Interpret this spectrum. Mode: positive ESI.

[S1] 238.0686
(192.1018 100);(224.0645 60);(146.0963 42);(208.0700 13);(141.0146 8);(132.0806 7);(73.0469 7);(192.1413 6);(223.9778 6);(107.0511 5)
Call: No formula scored well. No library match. The spectrum may be mixed. Elutes at 4.0 min. Energy setting: 32.

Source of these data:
Acquired on: Thermo Q Exactive HF-X Orbitrap
Run type: pooled QC
Sample: material: Seminal plasma; chromatography: Reversed phase; Acquity UPLC HSS T3 C18 (100 x 2.1mm, 1.8um)
Project: Sperm Environmental Epigenetics and Development Study (SEEDS)
